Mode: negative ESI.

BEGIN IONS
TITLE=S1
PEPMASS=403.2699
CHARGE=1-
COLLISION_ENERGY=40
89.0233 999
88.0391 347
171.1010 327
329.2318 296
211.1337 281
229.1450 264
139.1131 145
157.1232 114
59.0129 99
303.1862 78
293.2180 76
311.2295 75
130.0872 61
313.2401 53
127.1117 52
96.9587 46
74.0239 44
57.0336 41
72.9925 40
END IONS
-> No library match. Ranked ion formulas (unconfirmed): C22H35N4O3- (score 0.26, explains 88%). Small ions: 157.1232 C9H17O2-, 130.0872 C6H12NO2-, 89.0233 C3H5O3-, 88.0391 C3H6NO2-, 59.0129 C2H3O2-. Possible markers: 89.0233 (lactate). RT = 5.6 min

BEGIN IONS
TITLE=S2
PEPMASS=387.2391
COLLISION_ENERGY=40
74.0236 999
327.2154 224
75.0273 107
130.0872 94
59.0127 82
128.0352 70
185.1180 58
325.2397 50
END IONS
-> Tentative composition C20H35O7-. Another ion of the same compound would help confirm this. The spectrum may be mixed. RT = 5.5 min

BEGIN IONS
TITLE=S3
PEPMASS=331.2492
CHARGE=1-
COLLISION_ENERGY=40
331.2483 999 C18H35O5- precursor
313.2379 73 C18H33O4-
127.1116 52 C8H15O-
329.2322 41
157.1223 34 C9H17O2-
171.1016 23 C9H15O3-
155.1069 16 C9H15O2-
295.2260 14 C18H31O3-
201.1129 12 C10H17O4-
125.0955 11 C8H13O-
143.1069 10 C8H15O2-
311.2229 8
187.1329 6 C10H19O3-
216.7896 5
END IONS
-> Ion C18H35O5-, likely [M-H]- of C18H36O5; structure open. Class: Fatty Acyls. RT = 5.6 min.
Chance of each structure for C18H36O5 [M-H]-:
- Isophloionolic acid, O=C(O)CCCCCCCC(O)C(O)CCCCCCCCO 30%
- 9,10,11-trihydroxyoctadecanoic acid, CCCCCCCC(O)C(O)C(O)CCCCCCCC(=O)O 19%
- 9,10,13-trihydroxystearic acid, CCCCCC(O)CCC(O)C(O)CCCCCCCC(=O)O 3%
- something else 48%

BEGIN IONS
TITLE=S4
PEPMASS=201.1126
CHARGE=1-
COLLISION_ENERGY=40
201.1122 999 C10H17O4- precursor
72.9920 292 C2HO3-
75.0076 255 C2H3O3-
139.1115 208 C9H15O-
121.0649 155 C8H9O-
183.1018 96 C10H15O3-
96.9586 57
79.9559 40
155.1072 30 C9H15O2-
80.9633 28
88.0393 26
137.0955 20 C9H13O-
130.0863 19
127.1117 18 C8H15O-
129.1024 17
71.0127 15 C3H3O2-
57.0332 13 C3H5O-
125.0953 13 C8H13O-
131.0897 12
END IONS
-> Composition C10H17O4-; not identified further. This scan alone may not settle the call. RT = 5.5 min

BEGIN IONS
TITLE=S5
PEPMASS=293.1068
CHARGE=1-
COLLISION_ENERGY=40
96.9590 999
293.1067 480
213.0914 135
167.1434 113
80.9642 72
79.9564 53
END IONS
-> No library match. Ranked ion formulas (unconfirmed): C12H21O6S- (score 0.31, explains 76%). RT = 5.5 min

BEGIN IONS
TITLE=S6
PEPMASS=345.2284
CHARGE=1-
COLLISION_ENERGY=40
345.2281 999 C18H33O6- precursor
59.0126 118 C2H3O2-
301.0337 88
327.2176 71 C18H31O5-
171.1016 53 C9H15O3-
139.1111 39 C9H15O-
201.1124 39 C10H17O4-
309.2075 33
247.2069 27
74.0237 22
125.0961 20 C8H13O-
291.1967 20
129.0906 19 C7H13O2-
127.1114 19 C8H15O-
88.0388 18
265.2185 17
229.1433 16 C12H21O4-
151.0026 15
155.1071 14 C9H15O2-
211.1327 14 C12H19O3-
185.1164 14 C10H17O3-
57.0331 13 C3H5O-
END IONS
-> Tentative composition C18H33O6-. RT = 5.6 min

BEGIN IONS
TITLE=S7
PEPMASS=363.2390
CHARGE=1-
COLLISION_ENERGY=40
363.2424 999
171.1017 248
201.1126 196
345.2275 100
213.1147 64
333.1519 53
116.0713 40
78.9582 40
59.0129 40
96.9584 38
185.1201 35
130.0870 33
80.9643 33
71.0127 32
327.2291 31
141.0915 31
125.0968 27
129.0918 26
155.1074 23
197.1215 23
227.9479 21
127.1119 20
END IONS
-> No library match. Ranked ion formulas (unconfirmed): C18H35O7- (score 0.58, explains 52%); C19H31N4O3- (score 0.41, explains 71%). If right, neutral C18H36O7, [M-H]-. Assuming C18H35O7-: main product ions: 345.2275 C18H33O6-, 201.1126 C10H17O4-, 171.1017 C9H15O3-, 155.1074 C9H15O2-, 141.0915 C8H13O2-, 129.0918 C7H13O2-, 127.1119 C8H15O-, 125.0968 C8H13O-, 71.0127 C3H3O2-, 59.0129 C2H3O2-. Losses from the precursor: H2O to 345.2275. RT = 5.5 min

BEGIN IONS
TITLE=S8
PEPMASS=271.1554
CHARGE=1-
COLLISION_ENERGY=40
151.0024 999
119.0489 933 C8H7O-
107.0126 298
65.0023 176 C4HO-
85.0281 173 C4H5O2-
83.0130 152 C4H3O2-
177.0170 144
93.0329 138 C6H5O-
130.0868 128
57.9746 128
199.1819 117
59.0126 105 C2H3O2-
211.1343 91
83.0489 83 C5H7O-
63.0230 80 C5H3-
227.0330 55
209.1561 52
187.0377 52
125.0977 51
65.0384 48 C5H5-
219.8895 44
END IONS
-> Composition C14H23O5-; not identified further. Class: Fatty Acyls. Another ion of the same compound would help confirm this. The spectrum may be mixed. RT = 5.5 min

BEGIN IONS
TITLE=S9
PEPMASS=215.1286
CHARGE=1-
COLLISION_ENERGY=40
215.1275 999 C11H19O4- precursor
197.1176 529 C11H17O3-
153.1275 468 C10H17O-
135.0804 158 C9H11O-
131.0894 128
130.0863 107
79.9562 55
129.1011 22
116.0703 22
END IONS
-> Tentatively Undecanedioic acid, O=C(O)CCCCCCCCCC(=O)O (C11H20O4, [M-H]-). Class: Fatty Acyls. RT = 5.6 min.
Chance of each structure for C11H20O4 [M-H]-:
- Undecanedioic acid, O=C(O)CCCCCCCCCC(=O)O 57%
- something else 43%

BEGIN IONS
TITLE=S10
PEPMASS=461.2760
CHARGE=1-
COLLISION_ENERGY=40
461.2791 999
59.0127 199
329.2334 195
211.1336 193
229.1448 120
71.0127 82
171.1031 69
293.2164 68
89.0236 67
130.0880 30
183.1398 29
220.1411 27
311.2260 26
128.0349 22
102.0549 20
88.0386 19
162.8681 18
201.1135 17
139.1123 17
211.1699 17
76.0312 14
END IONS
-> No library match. Ranked ion formulas (unconfirmed): C24H37N4O5- (score 0.15, explains 89%). Losses from the precursor: C5H8O4 to 329.2334. Small ions: 102.0549 C4H8NO2-, 89.0236 C3H5O3-, 88.0386 C3H6NO2-, 71.0127 C3H3O2-, 59.0127 C2H3O2-. Possible markers: 89.0236 (lactate). RT = 5.5 min

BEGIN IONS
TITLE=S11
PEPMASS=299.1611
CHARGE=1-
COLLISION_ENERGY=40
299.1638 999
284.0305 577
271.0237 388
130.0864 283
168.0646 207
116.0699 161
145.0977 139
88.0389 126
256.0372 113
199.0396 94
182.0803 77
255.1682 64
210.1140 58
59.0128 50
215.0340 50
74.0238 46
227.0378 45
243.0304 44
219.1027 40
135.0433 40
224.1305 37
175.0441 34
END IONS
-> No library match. Formula: undetermined. Small ions: 116.0699 C5H10NO2-, 88.0389 C3H6NO2-, 74.0238 C2H4NO2-, 59.0128 C2H3O2-. The spectrum may be mixed. RT = 5.5 min

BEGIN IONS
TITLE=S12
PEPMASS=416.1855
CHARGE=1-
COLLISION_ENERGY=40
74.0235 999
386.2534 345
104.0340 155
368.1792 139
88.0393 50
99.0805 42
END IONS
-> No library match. Formula: undetermined. Small ions: 104.0340 C3H6NO3-, 74.0235 C2H4NO2-. Possible markers: 74.0235 (glycinate). The spectrum may be mixed. RT = 5.5 min

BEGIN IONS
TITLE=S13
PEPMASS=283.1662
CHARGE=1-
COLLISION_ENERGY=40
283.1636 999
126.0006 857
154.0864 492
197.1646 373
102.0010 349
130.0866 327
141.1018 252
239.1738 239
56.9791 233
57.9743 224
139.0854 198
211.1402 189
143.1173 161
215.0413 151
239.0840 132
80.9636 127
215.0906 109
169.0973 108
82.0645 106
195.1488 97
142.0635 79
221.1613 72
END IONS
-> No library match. Formula: undetermined. Losses from the precursor: C3H2O3 to 197.1646. The spectrum may be mixed. RT = 5.5 min

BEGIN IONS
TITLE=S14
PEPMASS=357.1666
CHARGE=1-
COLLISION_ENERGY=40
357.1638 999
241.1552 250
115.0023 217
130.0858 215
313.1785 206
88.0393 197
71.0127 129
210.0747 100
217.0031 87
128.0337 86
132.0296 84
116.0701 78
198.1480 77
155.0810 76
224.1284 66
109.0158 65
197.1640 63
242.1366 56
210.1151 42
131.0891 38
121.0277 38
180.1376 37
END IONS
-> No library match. Ranked ion formulas (unconfirmed): C16H25N2O7- (score 0.34, explains 85%). Small ions: 116.0701 C5H10NO2-, 115.0023 C4H3O4-, 88.0393 C3H6NO2-, 71.0127 C3H3O2-. RT = 5.5 min

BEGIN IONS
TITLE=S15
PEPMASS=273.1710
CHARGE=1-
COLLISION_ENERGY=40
273.1678 999 C14H25O5- precursor
229.0484 247
59.0126 220 C2H3O2-
80.9640 184
135.0076 149
91.0181 128
139.1125 104 C9H15O-
115.0396 101 C5H7O3-
255.1596 95 C14H23O4-
71.0125 94 C3H3O2-
151.0022 91
217.0521 79
193.1605 70
101.0589 70 C5H9O2-
255.0285 67
73.0283 66 C3H5O2-
245.0420 66
65.0024 59 C4HO-
129.0908 58 C7H13O2-
127.1117 52 C8H15O-
79.9560 51
111.0795 48 C7H11O-
END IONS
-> Tentative composition C14H25O5-. RT = 5.5 min
